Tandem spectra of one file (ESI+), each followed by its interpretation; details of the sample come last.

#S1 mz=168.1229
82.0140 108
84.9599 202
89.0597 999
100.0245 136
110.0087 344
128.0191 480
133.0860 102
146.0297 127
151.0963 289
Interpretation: [M+NH4]+ of C6H14O4; best candidate, uncertain: Triethylene glycol, OCCOCCOCCO. (p = 0.66). Elutes at 0.3 min.
Possible structures for C6H14O4 [M+NH4]+ (probability): Triethylene glycol, OCCOCCOCCO, p=0.66 | 1-[1-(1-hydroxyethoxy)ethoxy]ethanol, CC(O)OC(C)OC(C)O, p=0.04 | other, p=0.30
Peak assignments: m/z 151.0963 C6H15O4+ loss of NH3 | m/z 133.0860 C6H13O3+ loss of H2O + NH3 | m/z 89.0597 C4H9O2+ loss of C2H9NO2

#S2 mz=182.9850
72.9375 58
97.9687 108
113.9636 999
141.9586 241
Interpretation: Reads as inorganic or metal-containing ion. (p = 0.80). Elutes at 0.1 min.

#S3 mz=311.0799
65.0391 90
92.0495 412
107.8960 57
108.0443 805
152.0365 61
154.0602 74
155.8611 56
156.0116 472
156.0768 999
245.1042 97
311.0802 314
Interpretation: [M+H]+ of C12H14N4O4S, probably Sulfadimethoxine, COc1cc(NS(=O)(=O)c2ccc(N)cc2)nc(OC)n1. Class: Benzene and substituted derivatives. (p = 0.77). Elutes at 2.6 min.
Possible structures for C12H14N4O4S [M+H]+ (probability): Sulfadimethoxine, COc1cc(NS(=O)(=O)c2ccc(N)cc2)nc(OC)n1, p=0.77 | sulphamoprine, COc1cc(OC)nc(NS(=O)(=O)c2ccc(N)cc2)n1, p=0.09 | Sulfadoxine, COc1ncnc(NS(=O)(=O)c2ccc(N)cc2)c1OC, p=0.05 | other, p=0.09
Peak assignments: m/z 311.0802 precursor | m/z 245.1042 C12H13N4O2+ loss of H2O2S | m/z 156.0768 C6H10N3O2+ (piece *Nc1cc(OC)nc(OC)n1) | m/z 156.0116 C6H6NO2S+ (piece *S(=O)(=O)c1ccc(N)cc1) | m/z 154.0602 C6H8N3O2+ (piece *Nc1cc(OC)nc(OC)n1) | m/z 108.0443 C6H6NO+ | m/z 92.0495 C6H6N+ (piece *c1ccc(N)cc1) | m/z 65.0391 C5H5+

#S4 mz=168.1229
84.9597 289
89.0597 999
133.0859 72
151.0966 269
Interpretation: [M+NH4]+ of C6H14O4; best candidate, uncertain: Triethylene glycol, OCCOCCOCCO. (p = 0.54). Elutes at 1.2 min.
Possible structures for C6H14O4 [M+NH4]+ (probability): Triethylene glycol, OCCOCCOCCO, p=0.54 | other, p=0.46
Peak assignments: m/z 151.0966 C6H15O4+ loss of NH3 | m/z 133.0859 C6H13O3+ loss of H2O + NH3 | m/z 89.0597 C4H9O2+ loss of C2H9NO2

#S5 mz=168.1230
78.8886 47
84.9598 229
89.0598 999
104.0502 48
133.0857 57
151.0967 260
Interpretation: [M+NH4]+ of C6H14O4; a weak lead is Triethylene glycol, OCCOCCOCCO or something close to it. (p = 0.52). Elutes at 2.2 min.
Possible structures for C6H14O4 [M+NH4]+ (probability): Triethylene glycol, OCCOCCOCCO, p=0.47 | other, p=0.53
Peak assignments: m/z 151.0967 C6H15O4+ loss of NH3 | m/z 133.0857 C6H13O3+ loss of H2O + NH3 | m/z 89.0598 C4H9O2+ loss of C2H9NO2

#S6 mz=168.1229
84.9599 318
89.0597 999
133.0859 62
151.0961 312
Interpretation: [M+NH4]+ of C6H14O4; best candidate, uncertain: Triethylene glycol, OCCOCCOCCO. (p = 0.54). Elutes at 0.7 min.
Possible structures for C6H14O4 [M+NH4]+ (probability): Triethylene glycol, OCCOCCOCCO, p=0.54 | other, p=0.46
Peak assignments: m/z 151.0961 C6H15O4+ loss of NH3 | m/z 133.0859 C6H13O3+ loss of H2O + NH3 | m/z 89.0597 C4H9O2+ loss of C2H9NO2

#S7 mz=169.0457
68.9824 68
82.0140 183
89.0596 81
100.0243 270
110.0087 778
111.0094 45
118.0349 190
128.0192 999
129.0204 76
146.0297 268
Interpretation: Reads as magnesium adduct ion (MgC5H9N2O3+). (p = 0.93). Elutes at 0.2 min.

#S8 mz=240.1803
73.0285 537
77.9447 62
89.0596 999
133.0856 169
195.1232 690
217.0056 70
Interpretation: [M+NH4]+ of C10H22O5; a weak lead is 3,6,9,12-Tetraoxatetradecan-1-ol, CCOCCOCCOCCOCCO or something close to it. (p = 0.52). Elutes at 1.6 min.
Possible structures for C10H22O5 [M+NH4]+ (probability): 3,6,9,12-Tetraoxatetradecan-1-ol, CCOCCOCCOCCOCCO, p=0.44 | other, p=0.56
Peak assignments: m/z 195.1232 C8H19O5+ loss of C2H7N | m/z 89.0596 C4H9O2+ loss of C6H17NO3 | m/z 73.0285 C3H5O2+ loss of C7H21NO3

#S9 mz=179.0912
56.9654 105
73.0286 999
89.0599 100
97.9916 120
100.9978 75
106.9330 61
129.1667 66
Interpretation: Ion formula probably C7H15O5+. (p = 0.63). Elutes at 3.1 min.
Possible structures for C7H14O5 [M+H]+ (probability): 2-[2-(2-hydroxyethoxy)ethoxy]ethyl formate, O=COCCOCCOCCO, p=0.40 | other, p=0.60
Peak assignments: m/z 89.0599 C4H9O2+ loss of C3H6O3 | m/z 73.0286 C3H5O2+ loss of C4H10O3

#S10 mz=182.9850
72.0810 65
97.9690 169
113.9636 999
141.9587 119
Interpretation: Reads as inorganic or metal-containing ion. (p = 0.65). Elutes at 0.4 min.

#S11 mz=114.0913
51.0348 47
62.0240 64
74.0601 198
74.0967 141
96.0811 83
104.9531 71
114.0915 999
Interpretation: Likely formula C6H11NO ([M+H]+, ion C6H12NO+). (p = 0.90). Elutes at 3.7 min.
Possible structures for C6H11NO [M+H]+ (probability): 1-methyl-3-methylidenepyrrolidin-2-ol, C=C1CCN(C)C1O, p=0.20 | 2-(but-3-ynylamino)ethanol, C#CCCNCCO, p=0.12 | N-methyl-1-prop-1-en-2-yloxyethenamine, C=C(C)OC(=C)NC, p=0.04 | other, p=0.64
Peak assignments: m/z 114.0915 precursor | m/z 96.0811 C6H10N+ loss of H2O | m/z 74.0601 C3H8NO+ loss of C3H4

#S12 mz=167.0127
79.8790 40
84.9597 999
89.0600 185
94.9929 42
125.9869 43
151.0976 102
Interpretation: Reads as inorganic or metal-containing ion. (p = 0.80). Elutes at 3.3 min.

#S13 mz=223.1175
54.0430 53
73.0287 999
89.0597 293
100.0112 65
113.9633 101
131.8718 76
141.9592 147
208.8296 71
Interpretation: [M+H]+ of C9H18O6, probably 2-[2-[2-(2-hydroxyethoxy)ethoxy]ethoxy]ethyl formate, O=COCCOCCOCCOCCO. (p = 0.70). Elutes at 2.5 min.
Possible structures for C9H18O6 [M+H]+ (probability): 2-[2-[2-(2-hydroxyethoxy)ethoxy]ethoxy]ethyl formate, O=COCCOCCOCCOCCO, p=0.70 | other, p=0.30
Peak assignments: m/z 89.0597 C4H9O2+ (piece *CCOCCO) | m/z 73.0287 C3H5O2+ loss of C6H14O4

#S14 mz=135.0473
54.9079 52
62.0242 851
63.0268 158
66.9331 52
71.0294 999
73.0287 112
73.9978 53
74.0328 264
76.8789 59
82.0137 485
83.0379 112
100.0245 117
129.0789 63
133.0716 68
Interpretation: Likely formula C5H10O2S ([M+H]+, ion C5H11O2S+). Much of the strong signal is not assigned to this ion. Elutes at 0.3 min.

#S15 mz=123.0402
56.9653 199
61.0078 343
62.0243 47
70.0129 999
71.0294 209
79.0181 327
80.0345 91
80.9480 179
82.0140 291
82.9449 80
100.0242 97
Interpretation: Reads as magnesium adduct ion (MgC4H7N2O+). (p = 0.75). Elutes at 0.3 min.

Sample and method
Source given for the study: environmental samples
Mass spectrometer: Q Exactive
Preparation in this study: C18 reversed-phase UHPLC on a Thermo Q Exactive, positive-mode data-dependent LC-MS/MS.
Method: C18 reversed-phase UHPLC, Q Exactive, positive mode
Data set: EMP 500 Metabolomics
